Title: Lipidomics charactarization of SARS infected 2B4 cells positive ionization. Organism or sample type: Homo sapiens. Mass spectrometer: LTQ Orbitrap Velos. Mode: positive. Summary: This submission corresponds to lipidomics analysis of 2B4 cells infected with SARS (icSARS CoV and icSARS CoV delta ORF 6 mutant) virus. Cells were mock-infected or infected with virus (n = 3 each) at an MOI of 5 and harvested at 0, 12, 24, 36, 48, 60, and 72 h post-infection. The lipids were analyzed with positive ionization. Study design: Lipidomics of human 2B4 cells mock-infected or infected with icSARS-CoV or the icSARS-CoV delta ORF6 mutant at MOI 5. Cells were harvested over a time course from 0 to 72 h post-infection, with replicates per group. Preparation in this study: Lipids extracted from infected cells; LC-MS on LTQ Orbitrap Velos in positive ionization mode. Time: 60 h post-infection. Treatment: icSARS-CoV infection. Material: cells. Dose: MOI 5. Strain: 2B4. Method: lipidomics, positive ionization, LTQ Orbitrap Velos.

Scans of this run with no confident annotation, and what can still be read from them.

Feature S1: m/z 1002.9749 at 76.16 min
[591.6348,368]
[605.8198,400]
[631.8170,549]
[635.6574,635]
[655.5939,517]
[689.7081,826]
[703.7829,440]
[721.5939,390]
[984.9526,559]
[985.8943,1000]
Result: Best ion formula, uncertain: C65H128NO5+.

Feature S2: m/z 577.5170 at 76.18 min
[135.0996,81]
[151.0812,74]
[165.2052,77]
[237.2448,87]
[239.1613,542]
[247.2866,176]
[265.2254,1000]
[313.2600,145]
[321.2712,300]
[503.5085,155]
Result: Best ion formula, uncertain: C37H69O4+. A better scan would help confirm this.

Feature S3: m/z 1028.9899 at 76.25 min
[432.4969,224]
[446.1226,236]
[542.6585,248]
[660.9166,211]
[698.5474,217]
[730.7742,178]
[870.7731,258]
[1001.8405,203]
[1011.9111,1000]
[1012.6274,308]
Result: Best ion formula, uncertain: C67H130NO5+. A better scan would help confirm this.

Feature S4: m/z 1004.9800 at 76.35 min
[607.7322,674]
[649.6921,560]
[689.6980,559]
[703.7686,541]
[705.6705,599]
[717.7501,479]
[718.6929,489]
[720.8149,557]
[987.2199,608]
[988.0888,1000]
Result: Best ion formula, uncertain: C65H128NO5+. The selected precursor is its M+2 isotope peak.

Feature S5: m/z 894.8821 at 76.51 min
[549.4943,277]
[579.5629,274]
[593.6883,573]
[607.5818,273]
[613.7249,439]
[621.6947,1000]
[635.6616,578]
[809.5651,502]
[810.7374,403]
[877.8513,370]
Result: Best ion formula, uncertain: C57H116NO5+. A better scan would help confirm this.

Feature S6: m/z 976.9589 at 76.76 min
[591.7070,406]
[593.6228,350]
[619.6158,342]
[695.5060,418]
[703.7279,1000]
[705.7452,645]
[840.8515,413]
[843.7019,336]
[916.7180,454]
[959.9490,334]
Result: Best ion formula, uncertain: C63H126NO5+.

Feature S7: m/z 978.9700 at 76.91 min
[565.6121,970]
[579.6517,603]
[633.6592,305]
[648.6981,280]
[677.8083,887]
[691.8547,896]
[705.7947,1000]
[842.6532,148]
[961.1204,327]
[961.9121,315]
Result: Best ion formula, uncertain: C63H126NO5+. The selected precursor is its M+2 isotope peak.

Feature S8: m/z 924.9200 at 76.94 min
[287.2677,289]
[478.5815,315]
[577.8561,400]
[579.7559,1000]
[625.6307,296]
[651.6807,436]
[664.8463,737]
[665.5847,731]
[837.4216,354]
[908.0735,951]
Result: Best ion formula, uncertain: C59H120NO5+. The selected precursor is its M+2 isotope peak.

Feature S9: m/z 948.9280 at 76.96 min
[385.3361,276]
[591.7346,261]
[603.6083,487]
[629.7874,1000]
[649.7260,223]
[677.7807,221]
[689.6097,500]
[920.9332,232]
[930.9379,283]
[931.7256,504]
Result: Best ion formula, uncertain: C61H122NO5+. A better scan would help confirm this.

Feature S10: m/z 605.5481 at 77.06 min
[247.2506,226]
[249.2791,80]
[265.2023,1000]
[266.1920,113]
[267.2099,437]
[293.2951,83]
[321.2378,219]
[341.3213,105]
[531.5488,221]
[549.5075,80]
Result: The ion is C39H73O4+. A better scan would help confirm this.

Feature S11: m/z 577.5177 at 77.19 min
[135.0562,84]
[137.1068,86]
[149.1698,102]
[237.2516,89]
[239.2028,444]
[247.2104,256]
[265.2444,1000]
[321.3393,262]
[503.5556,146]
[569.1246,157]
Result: The ion is C37H69O4+. A better scan would help confirm this.

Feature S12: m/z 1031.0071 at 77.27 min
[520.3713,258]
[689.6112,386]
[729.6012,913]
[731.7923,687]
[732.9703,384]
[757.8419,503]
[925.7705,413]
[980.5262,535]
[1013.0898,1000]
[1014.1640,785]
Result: Best ion formula, uncertain: C67H132NO5+. A better scan would help confirm this. Much of the strong signal is not assigned to this ion.

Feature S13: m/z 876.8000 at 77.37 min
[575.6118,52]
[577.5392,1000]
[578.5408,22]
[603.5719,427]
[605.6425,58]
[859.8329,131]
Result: Best ion formula, uncertain: C55H106NO6+. A better scan would help confirm this.
Annotated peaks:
m/z 575.6118 C40H79O+
m/z 603.5719 C40H75O3+

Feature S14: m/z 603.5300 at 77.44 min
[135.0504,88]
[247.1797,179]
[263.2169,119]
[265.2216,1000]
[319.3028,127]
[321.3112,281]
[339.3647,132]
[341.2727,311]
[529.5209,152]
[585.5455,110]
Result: The ion is C39H71O4+. A better scan would help confirm this. Much of the strong signal is not assigned to this ion.

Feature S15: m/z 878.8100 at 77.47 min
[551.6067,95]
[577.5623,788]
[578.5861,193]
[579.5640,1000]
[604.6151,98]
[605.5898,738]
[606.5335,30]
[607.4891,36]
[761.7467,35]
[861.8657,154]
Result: Best ion formula, uncertain: C55H106NO6+. The selected precursor is its M+2 isotope peak.

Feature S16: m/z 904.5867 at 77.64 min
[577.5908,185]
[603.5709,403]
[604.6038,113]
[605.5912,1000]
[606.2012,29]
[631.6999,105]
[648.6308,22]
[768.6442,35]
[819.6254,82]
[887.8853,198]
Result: Best ion formula, uncertain: C47H87NO13P+.
Annotated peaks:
m/z 577.5908 C39H77O2+
m/z 603.5709 C40H75O3+
m/z 604.6038 C40H78NO2+
m/z 605.5912 C43H75N+•

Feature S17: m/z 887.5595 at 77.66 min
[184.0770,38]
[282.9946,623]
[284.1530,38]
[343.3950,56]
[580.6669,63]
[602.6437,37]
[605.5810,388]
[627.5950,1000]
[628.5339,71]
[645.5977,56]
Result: Tentatively the lipid PI 38:4 (C47H83O13P, [M+H]+). A better scan would help confirm this.
Annotated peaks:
m/z 645.5977 C46H77O+

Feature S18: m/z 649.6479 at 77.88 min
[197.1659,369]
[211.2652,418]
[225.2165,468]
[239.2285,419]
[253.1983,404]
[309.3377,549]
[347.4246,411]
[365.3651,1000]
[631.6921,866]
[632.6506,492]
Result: Formula: undetermined. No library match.

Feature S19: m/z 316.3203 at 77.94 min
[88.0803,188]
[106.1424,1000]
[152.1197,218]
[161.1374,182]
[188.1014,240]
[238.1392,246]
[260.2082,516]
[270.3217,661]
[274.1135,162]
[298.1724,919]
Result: Best ion formula, uncertain: C19H42NO2+.

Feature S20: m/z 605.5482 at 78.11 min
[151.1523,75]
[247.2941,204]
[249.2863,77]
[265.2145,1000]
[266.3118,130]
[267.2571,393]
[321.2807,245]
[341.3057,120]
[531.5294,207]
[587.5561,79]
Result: Best ion formula, uncertain: C39H73O4+.

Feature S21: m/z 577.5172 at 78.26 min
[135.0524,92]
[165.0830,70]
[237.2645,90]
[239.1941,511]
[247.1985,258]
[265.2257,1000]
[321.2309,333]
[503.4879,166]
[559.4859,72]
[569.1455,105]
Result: The ion is C37H69O4+. A better scan would help confirm this. Much of the strong signal is not assigned to this ion.

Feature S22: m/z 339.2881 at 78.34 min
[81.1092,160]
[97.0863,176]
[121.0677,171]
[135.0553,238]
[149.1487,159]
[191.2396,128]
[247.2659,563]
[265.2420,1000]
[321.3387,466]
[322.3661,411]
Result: The ion is C21H39O3+. A better scan would help confirm this. Much of the strong signal is not assigned to this ion.

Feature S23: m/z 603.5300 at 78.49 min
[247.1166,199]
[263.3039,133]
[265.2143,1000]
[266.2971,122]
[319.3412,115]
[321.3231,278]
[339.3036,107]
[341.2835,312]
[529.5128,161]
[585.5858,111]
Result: The ion is C39H71O4+. A better scan would help confirm this.

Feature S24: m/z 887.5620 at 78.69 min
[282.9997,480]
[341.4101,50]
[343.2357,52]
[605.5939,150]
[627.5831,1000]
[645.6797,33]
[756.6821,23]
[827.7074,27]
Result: Tentatively the lipid PI 38:4 (C47H83O13P, [M+H]+). A better scan would help confirm this.
Annotated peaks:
m/z 282.9997 C11H8O7P+

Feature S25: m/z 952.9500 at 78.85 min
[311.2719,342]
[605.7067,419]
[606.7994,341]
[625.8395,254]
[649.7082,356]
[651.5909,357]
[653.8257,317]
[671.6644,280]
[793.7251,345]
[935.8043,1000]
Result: Best ion formula, uncertain: C61H124NO5+. The selected precursor is its M+2 isotope peak.

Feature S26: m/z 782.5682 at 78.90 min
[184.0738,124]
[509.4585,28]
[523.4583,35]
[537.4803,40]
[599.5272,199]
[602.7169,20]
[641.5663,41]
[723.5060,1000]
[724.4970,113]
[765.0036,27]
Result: Best ion formula, uncertain: C44H81NO8P+. Much of the strong signal is not assigned to this ion.

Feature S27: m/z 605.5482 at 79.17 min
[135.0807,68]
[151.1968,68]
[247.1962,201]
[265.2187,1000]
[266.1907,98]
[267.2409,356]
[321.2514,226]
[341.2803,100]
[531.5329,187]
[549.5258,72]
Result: The ion is C39H73O4+. A better scan would help confirm this.

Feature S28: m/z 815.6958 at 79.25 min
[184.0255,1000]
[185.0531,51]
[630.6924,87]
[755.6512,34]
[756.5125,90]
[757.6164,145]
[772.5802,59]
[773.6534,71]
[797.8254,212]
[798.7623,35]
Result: Best ion formula, uncertain: C47H96N2O6P+.

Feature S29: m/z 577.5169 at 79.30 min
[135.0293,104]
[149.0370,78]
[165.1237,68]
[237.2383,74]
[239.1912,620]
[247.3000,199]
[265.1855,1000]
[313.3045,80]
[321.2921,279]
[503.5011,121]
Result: The ion is C37H69O4+. A better scan would help confirm this. Much of the strong signal is not assigned to this ion.

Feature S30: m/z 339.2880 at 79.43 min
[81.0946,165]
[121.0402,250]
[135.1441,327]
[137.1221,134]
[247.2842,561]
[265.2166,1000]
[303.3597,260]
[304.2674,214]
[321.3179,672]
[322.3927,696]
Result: Best ion formula, uncertain: C21H39O3+. Much of the strong signal is not assigned to this ion.

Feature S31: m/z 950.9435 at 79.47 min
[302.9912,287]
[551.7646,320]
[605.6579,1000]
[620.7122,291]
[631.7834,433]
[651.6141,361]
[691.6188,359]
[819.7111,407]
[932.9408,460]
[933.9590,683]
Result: Tentatively the lipid Cer 61:0;O4 (C61H123NO5, [M+H]+).

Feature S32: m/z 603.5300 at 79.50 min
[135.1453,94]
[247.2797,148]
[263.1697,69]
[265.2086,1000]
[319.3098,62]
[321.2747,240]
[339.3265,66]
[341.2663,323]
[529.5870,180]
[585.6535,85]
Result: Best ion formula, uncertain: C39H71O4+. A better scan would help confirm this. Much of the strong signal is not assigned to this ion.

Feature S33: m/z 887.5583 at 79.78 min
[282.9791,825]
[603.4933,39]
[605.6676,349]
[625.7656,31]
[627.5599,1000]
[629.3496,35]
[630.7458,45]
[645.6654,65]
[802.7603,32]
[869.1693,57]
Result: The ion is C45H85NaO13P+. A better scan would help confirm this.

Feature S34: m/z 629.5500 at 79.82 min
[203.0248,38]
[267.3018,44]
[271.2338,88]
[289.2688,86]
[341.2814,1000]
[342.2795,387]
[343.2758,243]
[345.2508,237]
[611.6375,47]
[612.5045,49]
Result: Best ion formula, uncertain: C41H73O4+. A better scan would help confirm this.
Annotated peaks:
m/z 341.2814 C24H37O+
